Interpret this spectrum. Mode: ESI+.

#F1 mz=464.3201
{"data": [[75.0266, 100, "C3H7S+"], [81.0701, 27, "C6H9+"], [92.0530, 27, "C3H10NS+"], [95.0856, 33, "C7H11+"], [107.0857, 24, "C8H11+"], [109.1014, 25, "C8H13+"], [119.0854, 17, "C9H11+"], [121.1014, 22, "C9H13+"], [133.1014, 19, "C10H13+"], [135.1171, 16, "C10H15+"], [147.1169, 18, "C11H15+"], [149.0962, 33, "C10H13O+"], [151.0757, 22, "C9H11O2+"], [159.1171, 19, "C12H15+"], [161.1326, 18, "C12H17+"], [189.1275, 18, "C13H17O+"], [215.1798, 28, "C16H23+"], [327.2683, 29, "C23H35O+"], [355.2638, 19, "C24H35O2+"], [411.2893, 27], [429.2997, 15], [464.3197, 75, "precursor"]]}
Annotation?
Ion formula probably C27H46NO3S+. A better scan would help confirm this. Elutes at 282 s.

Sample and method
Source: Rattus norvegicus
Mass spectrometer: Q Exactive
Preparation in this study: Fecal pellets (50 mg) extracted with 50% MeOH, bead homogenized, lyophilized, resuspended in 50% MeOH; Vanquish UHPLC Kinetex C18, Q Exactive, positive mode, MS/MS.
Material: feces
Study: ONR RatStudy
